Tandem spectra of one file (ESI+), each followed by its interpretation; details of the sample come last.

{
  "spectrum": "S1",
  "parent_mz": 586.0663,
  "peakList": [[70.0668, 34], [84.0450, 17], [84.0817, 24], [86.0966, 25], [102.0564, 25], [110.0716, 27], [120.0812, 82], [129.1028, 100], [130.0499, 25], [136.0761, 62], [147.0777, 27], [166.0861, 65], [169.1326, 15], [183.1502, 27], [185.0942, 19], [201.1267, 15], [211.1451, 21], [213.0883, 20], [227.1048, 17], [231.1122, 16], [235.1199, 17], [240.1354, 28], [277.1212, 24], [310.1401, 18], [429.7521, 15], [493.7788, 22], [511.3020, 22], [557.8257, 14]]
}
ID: By mass alone: 136.0761 C8H10NO+, 130.0499 C5H8NO3+, 129.1028 C6H13N2O+, 120.0812 C8H10N+, 86.0966 C5H12N+, 84.0450 C4H6NO+. Possible markers: 136.0761 (tyrosine immonium), 120.0812 (phenylalanine immonium), 86.0966 (leucine or isoleucine immonium). No formula scored well. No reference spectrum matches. Elutes at 3.6 min.

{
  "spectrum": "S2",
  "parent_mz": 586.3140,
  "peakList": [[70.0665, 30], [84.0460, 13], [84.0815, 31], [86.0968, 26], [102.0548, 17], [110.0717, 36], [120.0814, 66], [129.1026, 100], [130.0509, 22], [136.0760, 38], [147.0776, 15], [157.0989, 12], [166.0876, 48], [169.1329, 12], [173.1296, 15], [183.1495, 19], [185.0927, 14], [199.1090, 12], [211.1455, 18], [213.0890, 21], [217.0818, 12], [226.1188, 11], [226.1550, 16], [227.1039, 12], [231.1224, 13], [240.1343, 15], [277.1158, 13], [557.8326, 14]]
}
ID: By mass alone: 136.0760 C8H10NO+, 129.1026 C6H13N2O+, 120.0814 C8H10N+, 102.0548 C4H8NO2+, 86.0968 C5H12N+. Possible markers: 136.0760 (tyrosine immonium), 120.0814 (phenylalanine immonium), 86.0968 (leucine or isoleucine immonium). No formula scored well. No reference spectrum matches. Elutes at 3.6 min.

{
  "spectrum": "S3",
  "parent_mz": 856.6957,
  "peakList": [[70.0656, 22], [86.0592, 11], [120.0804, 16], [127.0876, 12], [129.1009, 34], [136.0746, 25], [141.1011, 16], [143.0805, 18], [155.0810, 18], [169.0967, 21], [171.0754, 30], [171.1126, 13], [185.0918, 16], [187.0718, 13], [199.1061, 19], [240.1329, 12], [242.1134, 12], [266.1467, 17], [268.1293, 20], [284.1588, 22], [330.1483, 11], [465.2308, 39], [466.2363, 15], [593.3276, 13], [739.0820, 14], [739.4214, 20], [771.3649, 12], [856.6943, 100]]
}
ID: By mass alone: 171.1126 C8H15N2O2+, 120.0804 C8H10N+, 70.0656 C4H8N+. Possible markers: 120.0804 (phenylalanine immonium), 70.0656 (proline immonium). No formula scored well. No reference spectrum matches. Elutes at 3.9 min.

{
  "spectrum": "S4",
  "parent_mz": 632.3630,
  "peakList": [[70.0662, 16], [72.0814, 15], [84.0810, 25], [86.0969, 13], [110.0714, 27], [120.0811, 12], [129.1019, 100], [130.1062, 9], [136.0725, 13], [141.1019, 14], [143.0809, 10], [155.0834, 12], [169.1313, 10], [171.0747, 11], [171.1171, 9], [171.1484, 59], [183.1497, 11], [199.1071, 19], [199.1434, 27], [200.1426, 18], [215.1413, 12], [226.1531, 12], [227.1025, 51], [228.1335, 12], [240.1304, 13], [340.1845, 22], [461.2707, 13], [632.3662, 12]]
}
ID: By mass alone: 171.1171 C13H15+, 143.0809 C6H11N2O2+, 120.0811 C8H10N+, 110.0714 C5H8N3+, 86.0969 C5H12N+, 84.0810 C5H10N+, 72.0814 C4H10N+. Possible markers: 110.0714 (histidine immonium), 84.0810 (lysine or pipecolate immonium). No formula scored well. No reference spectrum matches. Elutes at 3.7 min.

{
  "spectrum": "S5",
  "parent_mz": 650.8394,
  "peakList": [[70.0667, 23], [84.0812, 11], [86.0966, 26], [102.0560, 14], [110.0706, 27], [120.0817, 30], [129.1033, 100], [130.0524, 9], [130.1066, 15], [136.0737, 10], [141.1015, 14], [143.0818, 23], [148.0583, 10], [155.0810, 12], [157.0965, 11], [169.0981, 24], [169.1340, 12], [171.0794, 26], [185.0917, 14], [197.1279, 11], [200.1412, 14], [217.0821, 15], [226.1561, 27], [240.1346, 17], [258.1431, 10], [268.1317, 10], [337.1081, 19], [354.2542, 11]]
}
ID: By mass alone: 169.1340 C9H17N2O+, 143.0818 C6H11N2O2+, 110.0706 C5H8N3+, 86.0966 C5H12N+, 84.0812 C5H10N+. Possible markers: 110.0706 (histidine immonium), 86.0966 (leucine or isoleucine immonium). No formula scored well. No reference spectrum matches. Elutes at 3.6 min.

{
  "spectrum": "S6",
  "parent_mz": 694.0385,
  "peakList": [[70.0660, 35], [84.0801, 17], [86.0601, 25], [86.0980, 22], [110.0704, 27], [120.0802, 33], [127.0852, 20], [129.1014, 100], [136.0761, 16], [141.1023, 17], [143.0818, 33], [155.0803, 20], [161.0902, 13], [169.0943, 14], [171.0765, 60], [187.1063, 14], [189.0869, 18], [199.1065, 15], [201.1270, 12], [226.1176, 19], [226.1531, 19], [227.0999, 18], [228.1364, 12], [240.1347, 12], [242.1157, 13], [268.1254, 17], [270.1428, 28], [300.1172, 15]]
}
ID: By mass alone: 171.0765 C7H11N2O3+, 143.0818 C6H11N2O2+, 141.1023 C7H13N2O+, 136.0761 C8H10NO+, 120.0802 C8H10N+, 86.0601 C4H8NO+, 84.0801 C5H10N+. Possible markers: 136.0761 (tyrosine immonium), 120.0802 (phenylalanine immonium), 84.0801 (lysine or pipecolate immonium). No formula scored well. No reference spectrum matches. Elutes at 3.8 min.

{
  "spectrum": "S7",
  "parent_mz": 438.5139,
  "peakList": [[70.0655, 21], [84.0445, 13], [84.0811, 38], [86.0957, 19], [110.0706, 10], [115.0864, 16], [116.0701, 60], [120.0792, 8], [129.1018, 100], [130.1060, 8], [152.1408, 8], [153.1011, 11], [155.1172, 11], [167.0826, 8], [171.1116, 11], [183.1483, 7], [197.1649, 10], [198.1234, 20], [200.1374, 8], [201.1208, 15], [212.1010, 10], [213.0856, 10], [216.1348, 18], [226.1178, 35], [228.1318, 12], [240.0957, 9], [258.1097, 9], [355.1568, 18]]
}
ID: By mass alone: 116.0701 C5H10NO2+, 115.0864 C5H11N2O+, 110.0706 C5H8N3+, 84.0811 C5H10N+, 84.0445 C4H6NO+, 70.0655 C4H8N+. Possible markers: 84.0811 (lysine or pipecolate immonium), 70.0655 (proline immonium). No formula scored well. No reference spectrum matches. Elutes at 3.8 min.

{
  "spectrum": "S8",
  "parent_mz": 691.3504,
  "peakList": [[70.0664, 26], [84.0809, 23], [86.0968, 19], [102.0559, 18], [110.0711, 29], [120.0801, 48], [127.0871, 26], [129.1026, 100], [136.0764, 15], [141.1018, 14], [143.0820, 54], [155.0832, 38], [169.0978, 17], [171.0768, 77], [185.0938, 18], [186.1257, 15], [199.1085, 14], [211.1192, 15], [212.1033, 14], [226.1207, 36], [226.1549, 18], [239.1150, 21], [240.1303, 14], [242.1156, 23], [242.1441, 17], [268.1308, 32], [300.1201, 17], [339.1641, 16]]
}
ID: By mass alone: 171.0768 C7H11N2O3+, 143.0820 C6H11N2O2+, 129.1026 C6H13N2O+, 127.0871 C6H11N2O+, 120.0801 C8H10N+, 110.0711 C5H8N3+, 86.0968 C5H12N+, 84.0809 C5H10N+. Possible markers: 120.0801 (phenylalanine immonium), 110.0711 (histidine immonium), 86.0968 (leucine or isoleucine immonium). No formula scored well. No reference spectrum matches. Elutes at 3.6 min.

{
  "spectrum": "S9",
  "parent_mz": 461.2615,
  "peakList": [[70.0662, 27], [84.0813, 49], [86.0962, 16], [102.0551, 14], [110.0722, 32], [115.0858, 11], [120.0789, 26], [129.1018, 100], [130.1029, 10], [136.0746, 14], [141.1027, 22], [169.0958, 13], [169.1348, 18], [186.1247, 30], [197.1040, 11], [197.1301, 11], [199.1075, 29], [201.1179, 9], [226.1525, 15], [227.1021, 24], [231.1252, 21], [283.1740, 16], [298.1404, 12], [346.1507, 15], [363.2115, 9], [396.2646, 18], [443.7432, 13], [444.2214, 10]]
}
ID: By mass alone: 141.1027 C7H13N2O+, 102.0551 C4H8NO2+, 86.0962 C5H12N+, 84.0813 C5H10N+. Possible markers: 86.0962 (leucine or isoleucine immonium), 84.0813 (lysine or pipecolate immonium). No formula scored well. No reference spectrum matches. Elutes at 3.6 min.

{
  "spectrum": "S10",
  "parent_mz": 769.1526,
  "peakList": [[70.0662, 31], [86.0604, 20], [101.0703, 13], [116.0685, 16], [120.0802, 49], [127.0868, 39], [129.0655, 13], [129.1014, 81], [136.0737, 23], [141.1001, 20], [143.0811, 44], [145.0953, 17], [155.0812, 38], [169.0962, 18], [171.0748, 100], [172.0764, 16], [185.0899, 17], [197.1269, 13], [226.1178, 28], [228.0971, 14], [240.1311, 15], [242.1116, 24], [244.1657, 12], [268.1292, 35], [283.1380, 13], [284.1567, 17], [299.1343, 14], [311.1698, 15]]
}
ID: By mass alone: 155.0812 C7H11N2O2+, 143.0811 C6H11N2O2+, 129.0655 C5H9N2O2+, 127.0868 C6H11N2O+, 120.0802 C8H10N+, 101.0703 C4H9N2O+, 86.0604 C4H8NO+. Possible markers: 120.0802 (phenylalanine immonium). No formula scored well. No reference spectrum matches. Elutes at 3.8 min.

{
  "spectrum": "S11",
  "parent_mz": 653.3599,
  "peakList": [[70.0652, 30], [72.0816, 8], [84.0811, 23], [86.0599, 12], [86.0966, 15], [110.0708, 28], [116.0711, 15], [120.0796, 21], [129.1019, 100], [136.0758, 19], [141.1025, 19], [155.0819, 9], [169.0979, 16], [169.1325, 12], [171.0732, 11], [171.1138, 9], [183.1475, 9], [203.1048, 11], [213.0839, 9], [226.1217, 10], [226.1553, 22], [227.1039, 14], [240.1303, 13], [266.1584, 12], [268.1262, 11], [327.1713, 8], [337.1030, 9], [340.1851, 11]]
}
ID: By mass alone: 155.0819 C7H11N2O2+, 141.1025 C7H13N2O+, 136.0758 C8H10NO+, 116.0711 C5H10NO2+, 110.0708 C5H8N3+, 86.0966 C5H12N+, 86.0599 C4H8NO+, 84.0811 C5H10N+, 70.0652 C4H8N+. Possible markers: 136.0758 (tyrosine immonium), 110.0708 (histidine immonium), 84.0811 (lysine or pipecolate immonium). No formula scored well. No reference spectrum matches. Elutes at 3.8 min.

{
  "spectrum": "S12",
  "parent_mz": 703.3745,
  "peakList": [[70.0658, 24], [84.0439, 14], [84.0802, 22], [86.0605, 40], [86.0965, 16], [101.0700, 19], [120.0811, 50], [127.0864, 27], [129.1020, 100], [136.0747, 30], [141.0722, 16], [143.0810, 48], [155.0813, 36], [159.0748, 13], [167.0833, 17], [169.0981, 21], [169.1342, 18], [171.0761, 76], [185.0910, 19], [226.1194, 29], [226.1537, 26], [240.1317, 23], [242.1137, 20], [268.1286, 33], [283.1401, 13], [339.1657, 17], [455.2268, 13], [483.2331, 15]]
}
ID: By mass alone: 171.0761 C7H11N2O3+, 169.1342 C9H17N2O+, 155.0813 C7H11N2O2+, 143.0810 C6H11N2O2+, 129.1020 C6H13N2O+, 127.0864 C6H11N2O+, 120.0811 C8H10N+, 86.0965 C5H12N+, 86.0605 C4H8NO+, 84.0802 C5H10N+, 84.0439 C4H6NO+. Possible markers: 120.0811 (phenylalanine immonium), 86.0965 (leucine or isoleucine immonium), 84.0802 (lysine or pipecolate immonium). No formula scored well. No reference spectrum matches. Elutes at 3.7 min.

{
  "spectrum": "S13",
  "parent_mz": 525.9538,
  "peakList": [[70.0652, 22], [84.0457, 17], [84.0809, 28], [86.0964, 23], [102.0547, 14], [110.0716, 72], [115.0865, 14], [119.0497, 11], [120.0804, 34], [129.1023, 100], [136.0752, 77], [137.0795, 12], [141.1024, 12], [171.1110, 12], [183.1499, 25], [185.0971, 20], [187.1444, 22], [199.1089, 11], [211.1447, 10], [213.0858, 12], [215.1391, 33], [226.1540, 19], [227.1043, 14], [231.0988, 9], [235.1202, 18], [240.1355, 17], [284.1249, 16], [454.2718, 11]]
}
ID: By mass alone: 141.1024 C7H13N2O+, 129.1023 C6H13N2O+, 120.0804 C8H10N+, 115.0865 C5H11N2O+, 102.0547 C4H8NO2+, 86.0964 C5H12N+, 84.0809 C5H10N+, 70.0652 C4H8N+. Possible markers: 120.0804 (phenylalanine immonium), 86.0964 (leucine or isoleucine immonium), 84.0809 (lysine or pipecolate immonium). No formula scored well. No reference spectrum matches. Elutes at 3.6 min.

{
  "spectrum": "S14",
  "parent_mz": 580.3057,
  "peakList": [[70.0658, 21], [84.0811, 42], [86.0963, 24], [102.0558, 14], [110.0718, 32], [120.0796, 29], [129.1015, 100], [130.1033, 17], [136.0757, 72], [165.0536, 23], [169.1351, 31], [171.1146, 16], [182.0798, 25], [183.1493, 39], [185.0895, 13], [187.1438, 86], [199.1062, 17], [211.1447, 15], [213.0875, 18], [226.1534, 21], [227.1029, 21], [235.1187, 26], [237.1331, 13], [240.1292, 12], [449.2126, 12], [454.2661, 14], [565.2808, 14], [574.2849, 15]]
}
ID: By mass alone: 136.0757 C8H10NO+, 86.0963 C5H12N+, 84.0811 C5H10N+, 70.0658 C4H8N+. Possible markers: 136.0757 (tyrosine immonium), 86.0963 (leucine or isoleucine immonium), 84.0811 (lysine or pipecolate immonium). No formula scored well. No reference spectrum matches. Elutes at 3.7 min.

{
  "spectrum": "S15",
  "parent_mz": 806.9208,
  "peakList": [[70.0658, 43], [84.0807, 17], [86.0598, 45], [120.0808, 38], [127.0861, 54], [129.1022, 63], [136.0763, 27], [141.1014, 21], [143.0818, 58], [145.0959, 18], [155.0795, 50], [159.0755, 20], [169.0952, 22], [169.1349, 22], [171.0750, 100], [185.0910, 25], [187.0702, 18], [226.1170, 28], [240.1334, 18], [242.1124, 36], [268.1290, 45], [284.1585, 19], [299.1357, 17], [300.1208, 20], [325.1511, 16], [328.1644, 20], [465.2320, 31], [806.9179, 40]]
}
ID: By mass alone: 143.0818 C6H11N2O2+, 136.0763 C8H10NO+, 129.1022 C6H13N2O+, 120.0808 C8H10N+, 86.0598 C4H8NO+, 84.0807 C5H10N+, 70.0658 C4H8N+. Possible markers: 136.0763 (tyrosine immonium), 120.0808 (phenylalanine immonium), 84.0807 (lysine or pipecolate immonium). No formula scored well. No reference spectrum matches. Elutes at 3.8 min.

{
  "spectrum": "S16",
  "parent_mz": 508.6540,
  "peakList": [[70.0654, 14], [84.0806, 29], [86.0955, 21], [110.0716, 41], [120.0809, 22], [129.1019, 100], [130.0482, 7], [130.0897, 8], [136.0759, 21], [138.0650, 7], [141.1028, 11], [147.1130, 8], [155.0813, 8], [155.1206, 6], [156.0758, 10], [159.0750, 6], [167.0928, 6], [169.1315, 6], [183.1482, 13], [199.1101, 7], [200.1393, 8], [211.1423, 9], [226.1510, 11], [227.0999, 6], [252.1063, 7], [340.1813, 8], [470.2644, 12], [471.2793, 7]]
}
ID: By mass alone: 167.0928 C7H11N4O+, 155.0813 C7H11N2O2+, 147.1130 C6H15N2O2+, 141.1028 C7H13N2O+, 136.0759 C8H10NO+, 120.0809 C8H10N+, 84.0806 C5H10N+, 70.0654 C4H8N+. Possible markers: 136.0759 (tyrosine immonium), 120.0809 (phenylalanine immonium), 84.0806 (lysine or pipecolate immonium). No formula scored well. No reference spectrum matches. Elutes at 3.8 min.

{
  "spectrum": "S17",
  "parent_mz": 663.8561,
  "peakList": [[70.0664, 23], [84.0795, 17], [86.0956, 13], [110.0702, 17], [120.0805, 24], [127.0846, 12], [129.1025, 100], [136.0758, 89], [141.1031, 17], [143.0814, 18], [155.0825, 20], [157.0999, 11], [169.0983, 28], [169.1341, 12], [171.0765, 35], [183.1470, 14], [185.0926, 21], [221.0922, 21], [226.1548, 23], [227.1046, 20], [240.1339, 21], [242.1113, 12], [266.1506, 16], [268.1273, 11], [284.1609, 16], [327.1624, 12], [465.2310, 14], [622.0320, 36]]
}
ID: By mass alone: 171.0765 C7H11N2O3+, 169.1341 C9H17N2O+, 143.0814 C6H11N2O2+, 136.0758 C8H10NO+, 129.1025 C6H13N2O+, 120.0805 C8H10N+. Possible markers: 136.0758 (tyrosine immonium), 120.0805 (phenylalanine immonium). No formula scored well. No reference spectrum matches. Elutes at 3.7 min.

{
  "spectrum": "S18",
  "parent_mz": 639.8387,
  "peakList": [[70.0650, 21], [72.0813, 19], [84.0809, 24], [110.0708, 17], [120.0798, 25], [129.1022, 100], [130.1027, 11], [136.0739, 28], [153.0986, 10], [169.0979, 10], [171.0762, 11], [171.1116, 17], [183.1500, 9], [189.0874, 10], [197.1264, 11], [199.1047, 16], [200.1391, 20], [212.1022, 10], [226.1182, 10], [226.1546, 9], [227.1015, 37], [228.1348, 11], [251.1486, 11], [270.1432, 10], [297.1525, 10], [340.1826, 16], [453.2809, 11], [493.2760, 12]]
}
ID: By mass alone: 171.0762 C7H11N2O3+, 129.1022 C6H13N2O+, 110.0708 C5H8N3+, 84.0809 C5H10N+, 72.0813 C4H10N+, 70.0650 C4H8N+. Possible markers: 110.0708 (histidine immonium), 84.0809 (lysine or pipecolate immonium), 70.0650 (proline immonium). No formula scored well. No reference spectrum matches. Elutes at 3.8 min.

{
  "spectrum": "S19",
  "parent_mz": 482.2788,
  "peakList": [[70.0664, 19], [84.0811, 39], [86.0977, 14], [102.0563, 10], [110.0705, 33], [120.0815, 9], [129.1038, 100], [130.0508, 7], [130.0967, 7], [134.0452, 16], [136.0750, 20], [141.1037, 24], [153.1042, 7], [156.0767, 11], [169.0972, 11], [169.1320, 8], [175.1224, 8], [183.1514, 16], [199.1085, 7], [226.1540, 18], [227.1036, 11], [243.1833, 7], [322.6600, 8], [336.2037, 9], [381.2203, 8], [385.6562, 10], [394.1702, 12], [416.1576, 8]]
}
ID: By mass alone: 169.0972 C8H13N2O2+, 156.0767 C6H10N3O2+, 84.0811 C5H10N+. Possible markers: 84.0811 (lysine or pipecolate immonium). No formula scored well. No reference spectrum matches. Elutes at 3.6 min.

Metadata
Source given for the study: food metagenome
Acquired on: maXis
Run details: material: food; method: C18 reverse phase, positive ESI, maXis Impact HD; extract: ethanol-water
Project: GFOP - Food - Plate1-26;28
